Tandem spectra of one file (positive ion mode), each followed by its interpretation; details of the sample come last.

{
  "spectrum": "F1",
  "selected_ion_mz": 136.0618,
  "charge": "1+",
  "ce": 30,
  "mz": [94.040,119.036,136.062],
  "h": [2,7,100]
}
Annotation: The ion is C5H6N5+. Possibly formed in the source. Estimated probability 1.00. Observed at 664 s.
Peak formulas, by exact mass: m/z 94.040 C4H4N3+ (loss of CH2N2) | m/z 119.036 C5H3N4+ (loss of NH3) | m/z 136.062 precursor

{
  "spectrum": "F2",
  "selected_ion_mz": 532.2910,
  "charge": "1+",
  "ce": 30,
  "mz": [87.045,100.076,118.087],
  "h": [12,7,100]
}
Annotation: Fragments with one fitting formula: 118.087 C5H12NO2+, 100.076 C5H10NO+, 87.045 C4H7O2+. Tentative formulas, best first: C29H42NO8+ (60% of fragment height). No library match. Observed at 670 s.

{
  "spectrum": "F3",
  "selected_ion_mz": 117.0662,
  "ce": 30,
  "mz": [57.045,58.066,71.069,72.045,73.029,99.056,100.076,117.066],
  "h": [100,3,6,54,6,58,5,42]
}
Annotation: Tentatively 3-(aminomethylideneamino)propanoic acid, NC=NCCC(=O)O (C4H8N2O2, [M+H]+). Class: Carboxylic acids and derivatives. Estimated probability 0.52. Observed at 660 s.
Possible structures for C4H8N2O2 [M+H]+ (probability): 3-(aminomethylideneamino)propanoic acid, NC=NCCC(=O)O, p=52% | something else, p=48%
Peak formulas, by exact mass: m/z 57.045 C2H5N2+ (loss of C2H4O2) | m/z 72.045 C3H6NO+ (loss of CH3NO) | m/z 73.029 C3H5O2+ (loss of CH4N2) | m/z 99.056 C4H7N2O+ (loss of H2O) | m/z 117.066 precursor

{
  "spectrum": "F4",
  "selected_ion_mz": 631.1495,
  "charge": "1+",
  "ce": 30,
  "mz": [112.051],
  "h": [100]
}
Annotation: Best ion formula, uncertain: C20H32N4O17P+. Estimated probability 0.72. Observed at 666 s.
Peak formulas, by exact mass: m/z 112.051 C4H6N3O+

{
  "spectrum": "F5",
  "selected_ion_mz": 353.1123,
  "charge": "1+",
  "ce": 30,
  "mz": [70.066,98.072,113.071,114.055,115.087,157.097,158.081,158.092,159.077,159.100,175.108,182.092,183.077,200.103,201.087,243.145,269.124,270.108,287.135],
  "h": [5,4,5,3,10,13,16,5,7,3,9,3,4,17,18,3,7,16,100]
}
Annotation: Fragments with one fitting formula: 159.077 C6H11N2O3+, 158.081 C7H12NO3+, 157.097 C7H13N2O2+, 115.087 C5H11N2O+. Tentative formulas, best first: C11H21N4O7S+ (92% of fragment height). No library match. Observed at 661 s.

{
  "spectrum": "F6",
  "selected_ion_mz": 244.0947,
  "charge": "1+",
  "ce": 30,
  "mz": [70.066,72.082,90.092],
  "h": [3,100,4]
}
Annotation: Tentatively CN(C)CCOP(=O)(O)OCC(O)CO (C7H18NO6P, [M+H]+). Class: Organic phosphoric acids and derivatives. Estimated probability 0.53. Observed at 672 s.
Possible structures for C7H18NO6P [M+H]+ (probability): CN(C)CCOP(=O)(O)OCC(O)CO, p=53% | something else, p=47%
Peak formulas, by exact mass: m/z 72.082 C4H10N+

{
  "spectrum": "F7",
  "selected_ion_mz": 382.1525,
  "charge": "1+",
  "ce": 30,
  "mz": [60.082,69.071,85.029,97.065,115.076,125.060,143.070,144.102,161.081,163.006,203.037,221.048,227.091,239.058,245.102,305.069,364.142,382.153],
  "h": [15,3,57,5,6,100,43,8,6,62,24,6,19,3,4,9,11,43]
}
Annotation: Mass differences fit H2O to 364.142. Fragments with one fitting formula: 144.102 C7H14NO2+, 143.070 C7H11O3+, 125.060 C7H9O2+, 115.076 C6H11O2+, 97.065 C6H9O+, 85.029 C4H5O2+. Often a marker: 85.029 (the acylcarnitine marker); isomers are possible. Tentative formulas, best first: C17H25N3O5P+ (95% of fragment height). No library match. Observed at 666 s.

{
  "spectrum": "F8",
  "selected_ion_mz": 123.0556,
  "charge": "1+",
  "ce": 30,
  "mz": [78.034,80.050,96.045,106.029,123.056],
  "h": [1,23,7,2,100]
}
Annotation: Tentatively Nicotinamide, NC(=O)c1cccnc1 (C6H6N2O, [M+H]+). Class: Pyridines and derivatives. Estimated probability 0.65. Observed at 659 s.
Possible structures for C6H6N2O [M+H]+ (probability): Nicotinamide, NC(=O)c1cccnc1, p=65% | something else, p=35%
Peak formulas, by exact mass: m/z 78.034 C5H4N+ (loss of CH3NO) | m/z 80.050 C5H6N+ (loss of HNCO) | m/z 96.045 C5H6NO+ (loss of HCN) | m/z 106.029 C6H4NO+ (loss of NH3) | m/z 123.056 precursor

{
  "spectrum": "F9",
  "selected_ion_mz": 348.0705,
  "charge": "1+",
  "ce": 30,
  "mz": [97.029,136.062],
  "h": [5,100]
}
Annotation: [M+H]+ of C10H14N5O7P; a weak lead is adenosine 5'-monophosphate, Nc1ncnc2c1ncn2C1OC(COP(=O)(O)O)C(O)C1O or something close to it. Estimated probability 0.62. Observed at 659 s.
Possible structures for C10H14N5O7P [M+H]+ (probability): adenosine 5'-monophosphate, Nc1ncnc2c1ncn2C1OC(COP(=O)(O)O)C(O)C1O, p=44% | 2'-Adenylic acid, Nc1ncnc2c1ncn2C1OC(CO)C(O)C1OP(=O)(O)O, p=8% | 3'-AMP, Nc1ncnc2c1ncn2C1OC(CO)C(OP(=O)(O)O)C1O, p=5% | Alpha-adenosine monophosphate, Nc1ncnc2ncn(C3OC(COP(=O)(O)O)C(O)C3O)c12, p=3% | something else, p=40%
Peak formulas, by exact mass: m/z 97.029 C5H5O2+ | m/z 136.062 C5H6N5+

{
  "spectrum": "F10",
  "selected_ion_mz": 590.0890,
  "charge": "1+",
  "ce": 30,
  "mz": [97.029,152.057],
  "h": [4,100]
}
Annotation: [M+H]+ of C16H25N5O15P2; probably GDP-L-fucose, CC1OC(OP(=O)(O)OP(=O)(O)OCC2OC(n3cnc4c(=O)[nH]c(N)nc43)C(O)C2O)C(O)C(O)C1O or a near isomer. Class: Purine nucleotides. Estimated probability 0.72. Observed at 669 s.
Possible structures for C16H25N5O15P2 [M+H]+ (probability): GDP-L-fucose, CC1OC(OP(=O)(O)OP(=O)(O)OCC2OC(n3cnc4c(=O)[nH]c(N)nc43)C(O)C2O)C(O)C(O)C1O, p=72% | CC(OP(=O)(OCC1OC(n2cnc3c(=O)[nH]c(N)nc32)C(O)C1O)OP(=O)(O)O)C(O)C(O)C(O)C=O, p=4% | something else, p=24%
Peak formulas, by exact mass: m/z 152.057 C5H6N5O+

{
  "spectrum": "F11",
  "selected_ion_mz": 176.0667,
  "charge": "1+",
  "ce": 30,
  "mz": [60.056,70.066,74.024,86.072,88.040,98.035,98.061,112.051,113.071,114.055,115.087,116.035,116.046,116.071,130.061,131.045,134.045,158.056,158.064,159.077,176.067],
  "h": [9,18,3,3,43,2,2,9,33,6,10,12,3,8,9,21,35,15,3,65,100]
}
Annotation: Tentatively Guanidinosuccinate, N=C(N)NC(CC(=O)O)C(=O)O (C5H9N3O4, [M+H]+). Class: Carboxylic acids and derivatives. Estimated probability 0.68. Observed at 664 s.
Possible structures for C5H9N3O4 [M+H]+ (probability): Guanidinosuccinate, N=C(N)NC(CC(=O)O)C(=O)O, p=68% | something else, p=32%
Peak formulas, by exact mass: m/z 70.066 C4H8N+ | m/z 74.024 C2H4NO2+ | m/z 88.040 C3H6NO2+ (loss of C2H4N2O2) | m/z 112.051 C4H6N3O+ (loss of CH2O2 + H2O) | m/z 116.035 C4H6NO3+ (loss of CH4N2O) | m/z 130.061 C4H8N3O2+ (loss of CH2O2) | m/z 131.045 C4H7N2O3+ (loss of CH3NO) | m/z 134.045 C4H8NO4+ (loss of CH2N2) | m/z 158.056 C5H8N3O3+ (loss of H2O) | m/z 176.067 precursor

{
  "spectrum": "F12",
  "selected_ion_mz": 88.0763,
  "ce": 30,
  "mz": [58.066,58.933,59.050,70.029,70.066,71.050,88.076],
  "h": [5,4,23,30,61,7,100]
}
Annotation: C4H10NO+; most likely C4H9NO as [M+H]+. No structure assigned. Estimated probability 0.83. Observed at 660 s.
Possible structures for C4H9NO [M+H]+ (probability): 3-aminobut-3-en-2-ol, C=C(N)C(C)O, p=12% | 1-aminobut-3-en-1-ol, C=CCC(N)O, p=4% | 2-methylazetidin-2-ol, CC1(O)CCN1, p=4% | something else, p=80%
Peak formulas, by exact mass: m/z 58.066 C3H8N+ (loss of CH2O) | m/z 59.050 C3H7O+ (loss of CH3N) | m/z 70.066 C4H8N+ (loss of H2O) | m/z 71.050 C4H7O+ (loss of NH3) | m/z 88.076 precursor

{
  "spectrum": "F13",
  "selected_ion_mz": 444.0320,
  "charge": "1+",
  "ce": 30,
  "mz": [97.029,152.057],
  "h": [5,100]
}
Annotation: Likely Guanosine diphosphate, Nc1nc(=O)c2ncn(C3OC(COP(=O)(O)OP(=O)(O)O)C(O)C3O)c2[nH]1 (C10H15N5O11P2, [M+H]+). Class: Purine nucleotides. Estimated probability 0.74. Observed at 669 s.
Possible structures for C10H15N5O11P2 [M+H]+ (probability): Guanosine diphosphate, Nc1nc(=O)c2ncn(C3OC(COP(=O)(O)OP(=O)(O)O)C(O)C3O)c2[nH]1, p=74% | something else, p=26%
Peak formulas, by exact mass: m/z 97.029 C5H5O2+

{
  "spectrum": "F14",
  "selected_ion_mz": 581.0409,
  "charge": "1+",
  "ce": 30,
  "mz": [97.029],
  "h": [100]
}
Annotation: [M+H]+ of C15H22N2O18P2; probably Uridine 5'-diphosphoglucuronic acid, O=C(O)C1OC(OP(=O)(O)OP(=O)(O)OCC2OC(n3ccc(=O)[nH]c3=O)C(O)C2O)C(O)C(O)C1O or a near isomer. Class: Pyrimidine nucleotides. Estimated probability 0.77. Observed at 672 s.
Possible structures for C15H22N2O18P2 [M+H]+ (probability): Uridine 5'-diphosphoglucuronic acid, O=C(O)C1OC(OP(=O)(O)OP(=O)(O)OCC2OC(n3ccc(=O)[nH]c3=O)C(O)C2O)C(O)C(O)C1O, p=77% | O=C(O)C1OC(OC2C(COP(=O)(O)OP(=O)(O)O)OC(n3ccc(=O)[nH]c3=O)C2O)C(O)C(O)C1O, p=3% | something else, p=20%
Peak formulas, by exact mass: m/z 97.029 C5H5O2+

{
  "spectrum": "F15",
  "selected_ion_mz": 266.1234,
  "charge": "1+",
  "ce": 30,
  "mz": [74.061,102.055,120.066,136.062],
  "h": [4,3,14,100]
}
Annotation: Fragments with one fitting formula: 136.062 C5H6N5+, 120.066 C4H10NO3+. Often a marker: 136.062 (protonated adenine); isomers are possible. Formula: undetermined. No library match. The spectrum may be mixed. Observed at 664 s.

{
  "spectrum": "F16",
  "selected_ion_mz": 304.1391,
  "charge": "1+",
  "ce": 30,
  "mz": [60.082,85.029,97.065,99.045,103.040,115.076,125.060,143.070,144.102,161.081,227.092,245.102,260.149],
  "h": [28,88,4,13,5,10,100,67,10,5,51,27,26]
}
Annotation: Tentatively the lipid CAR 6:2;O3 (C13H21NO7, [M+H]+). Estimated probability 0.65. The spectrum may be mixed. Observed at 671 s.
Peak formulas, by exact mass: m/z 60.082 C3H10N+ | m/z 85.029 C4H5O2+ | m/z 99.045 C5H7O2+ | m/z 103.040 C4H7O3+ | m/z 115.076 C6H11O2+ | m/z 125.060 C7H9O2+ | m/z 143.070 C7H11O3+ | m/z 144.102 C7H14NO2+ | m/z 161.081 C7H13O4+ | m/z 227.092 C11H15O5+ (loss of C2H7NO2) | m/z 245.102 C11H17O6+ (loss of C2H5NO) | m/z 260.149 C12H22NO5+ (loss of CO2)

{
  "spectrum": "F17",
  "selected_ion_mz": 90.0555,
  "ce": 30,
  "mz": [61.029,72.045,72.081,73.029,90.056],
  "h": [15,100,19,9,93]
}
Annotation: C3H8NO2+; most likely C3H7NO2 as [M+H]+. No structure assigned. Estimated probability 0.75. Observed at 668 s.
Possible structures for C3H7NO2 [M+H]+ (probability): Alanine, CC(N)C(=O)O, p=18% | 1-amino-1-hydroxypropan-2-one, CC(=O)C(N)O, p=6% | Lactamide, CC(O)C(N)=O, p=3% | something else, p=73%
Peak formulas, by exact mass: m/z 61.029 C2H5O2+ (loss of CH3N) | m/z 72.045 C3H6NO+ (loss of H2O) | m/z 73.029 C3H5O2+ (loss of NH3) | m/z 90.056 precursor

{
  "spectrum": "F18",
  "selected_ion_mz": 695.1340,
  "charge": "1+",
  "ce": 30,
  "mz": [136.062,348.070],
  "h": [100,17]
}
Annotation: The ion is C20H29N10O14P2+. Class: Purine nucleotides. Estimated probability 0.99. Observed at 659 s.
Possible structures for C10H14N5O7P [2M+H]+ (probability): adenosine 5'-monophosphate, Nc1ncnc2c1ncn2C1OC(COP(=O)(O)O)C(O)C1O, p=30% | something else, p=70%
Peak formulas, by exact mass: m/z 136.062 C5H6N5+

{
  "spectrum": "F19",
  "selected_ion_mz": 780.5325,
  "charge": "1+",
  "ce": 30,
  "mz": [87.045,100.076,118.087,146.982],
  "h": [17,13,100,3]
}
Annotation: Fragments with one fitting formula: 118.087 C5H12NO2+, 100.076 C5H10NO+, 87.045 C4H7O2+. Formula: undetermined. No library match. Observed at 671 s.

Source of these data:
Species: Mus musculus
MS platform: Thermo Q Exactive HF-X Orbitrap
Study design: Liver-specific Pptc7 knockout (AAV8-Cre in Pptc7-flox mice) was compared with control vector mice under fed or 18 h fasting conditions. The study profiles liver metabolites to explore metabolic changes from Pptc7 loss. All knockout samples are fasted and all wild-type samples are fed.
Run details: treatment: fed (control); genotype: wild type; extract: acetonitrile/methanol/water 4/4/2; material: Liver; method: HILIC positive mode
Study: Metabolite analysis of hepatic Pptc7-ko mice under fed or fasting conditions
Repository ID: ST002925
